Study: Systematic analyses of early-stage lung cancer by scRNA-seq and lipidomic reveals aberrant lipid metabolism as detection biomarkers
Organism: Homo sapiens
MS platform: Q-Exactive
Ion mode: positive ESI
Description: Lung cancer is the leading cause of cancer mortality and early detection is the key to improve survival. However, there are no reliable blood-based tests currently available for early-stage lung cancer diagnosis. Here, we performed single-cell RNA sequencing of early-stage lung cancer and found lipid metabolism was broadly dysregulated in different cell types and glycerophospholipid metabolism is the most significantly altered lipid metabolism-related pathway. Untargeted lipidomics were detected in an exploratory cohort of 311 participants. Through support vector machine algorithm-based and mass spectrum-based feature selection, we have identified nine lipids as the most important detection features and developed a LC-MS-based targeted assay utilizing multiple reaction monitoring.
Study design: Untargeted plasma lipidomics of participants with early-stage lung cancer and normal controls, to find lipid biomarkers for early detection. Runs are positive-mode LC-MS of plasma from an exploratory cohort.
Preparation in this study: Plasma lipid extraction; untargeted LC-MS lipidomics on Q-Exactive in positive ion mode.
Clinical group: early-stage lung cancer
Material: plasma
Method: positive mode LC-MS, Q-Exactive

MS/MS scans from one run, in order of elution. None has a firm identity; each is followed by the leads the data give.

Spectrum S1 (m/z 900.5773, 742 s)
low abundance: 185.077 / 146.982 / 104.108 / 679.529 / 71.074
less abundant: 86.097 [C5H12N+] / 125.000 / 900.586 [precursor]
abundant: 184.074
Interpretation: Ion formula probably C49H84NNaO10P+. This ion alone may not settle the call. Estimated probability 0.66.

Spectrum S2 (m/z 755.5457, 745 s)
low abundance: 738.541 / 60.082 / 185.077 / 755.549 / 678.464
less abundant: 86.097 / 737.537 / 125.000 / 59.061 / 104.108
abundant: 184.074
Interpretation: Mass differences fit H2O to 737.537. By mass alone: 104.108 C5H14NO+, 86.097 C5H12N+, 59.061 C2H7N2+.

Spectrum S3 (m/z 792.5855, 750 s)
low abundance: 185.077 / 780.547 / 60.081 / 91.928 / 104.107 / 95.086
less abundant: 86.097 [C5H12N+] / 125.000 [C2H6O4P+] / 792.592 [precursor] / 146.982
abundant: 184.074
Interpretation: Probably PC O-38:6, C46H82NO7P, as [M+H]+. Estimated probability 0.89.

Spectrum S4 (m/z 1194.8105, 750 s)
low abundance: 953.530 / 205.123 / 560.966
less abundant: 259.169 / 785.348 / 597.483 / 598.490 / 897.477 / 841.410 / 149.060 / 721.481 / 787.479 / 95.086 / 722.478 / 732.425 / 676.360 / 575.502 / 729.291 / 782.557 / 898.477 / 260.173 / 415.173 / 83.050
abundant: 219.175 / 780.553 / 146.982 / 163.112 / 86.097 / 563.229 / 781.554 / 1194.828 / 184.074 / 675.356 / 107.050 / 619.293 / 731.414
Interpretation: By mass alone: 95.086 C7H11+, 86.097 C5H12N+.

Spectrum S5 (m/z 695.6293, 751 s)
low abundance: 423.206 / 306.317 [C21H40N+] / 651.635 / 661.435 / 319.793 / 398.362 [C24H48NO3+] / 71.086 [C5H11+] / 228.234 [C14H30NO+] / 67.055 [C5H7+] / 100.113 [C6H14N+] / 492.570 / 690.260 / 109.101 [C8H13+] / 401.717 / 463.973 / 116.071 [C5H10NO2+] / 60.082 [C3H10N+] / 493.821 / 534.690
less abundant: 162.112 [C7H16NO3+] / 144.102 [C7H14NO2+] / 59.061 [C2H7N2+] / 383.332 / 95.086 [C7H11+] / 384.335 / 70.066 [C4H8N+] / 115.087 [C5H11N2O+] / 58.066 [C3H8N+] / 81.070 [C6H9+] / 313.275 [C19H37O3+] / 91.935 / 83.086 [C6H11+] / 590.549 [C38H72NO3+] / 69.070 [C5H9+]
abundant: 695.630 [precursor] / 91.929
Interpretation: Ion formula probably C42H83N2O5+. Estimated probability 0.53.

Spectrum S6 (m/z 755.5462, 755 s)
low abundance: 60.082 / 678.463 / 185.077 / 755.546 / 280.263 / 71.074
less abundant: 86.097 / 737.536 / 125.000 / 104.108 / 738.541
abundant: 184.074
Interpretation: Mass differences fit H2O to 737.536. By mass alone: 104.108 C5H14NO+, 86.097 C5H12N+.

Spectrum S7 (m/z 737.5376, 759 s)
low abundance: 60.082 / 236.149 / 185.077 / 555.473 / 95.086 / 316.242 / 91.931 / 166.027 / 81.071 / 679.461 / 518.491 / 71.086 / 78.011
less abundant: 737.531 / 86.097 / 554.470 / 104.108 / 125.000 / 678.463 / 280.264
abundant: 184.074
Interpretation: By mass alone: 104.108 C5H14NO+, 86.097 C5H12N+.

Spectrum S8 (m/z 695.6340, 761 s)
low abundance: 534.527 [C35H68NO2+] / 88.113 [C5H14N+] / 398.363 [C24H48NO3+] / 57.071 [C4H9+] / 85.029 [C4H5O2+] / 100.113 [C6H14N+] / 86.097 [C5H12N+] / 306.320 / 67.055 [C5H7+] / 380.356 [C24H46NO2+] / 109.101 / 93.071 / 591.553 / 586.248 / 69.071 / 79.055 / 408.351 / 324.381 / 91.933 / 234.169 / 166.036
less abundant: 162.112 [C7H16NO3+] / 115.087 [C5H11N2O+] / 590.554 [C38H72NO3+] / 60.082 [C3H10N+] / 144.102 [C7H14NO2+] / 95.086 [C7H11+] / 70.066 [C4H8N+] / 58.066 [C3H8N+] / 485.436 [C28H57N2O4+] / 184.074 / 228.234 [C14H30NO+] / 651.642 [C41H83N2O3+ loss of CO2] / 81.071 [C6H9+]
abundant: 695.631 [precursor] / 59.061 [C2H7N2+]
Interpretation: Ion formula probably C42H83N2O5+. A better scan would help confirm this. Estimated probability 0.71.
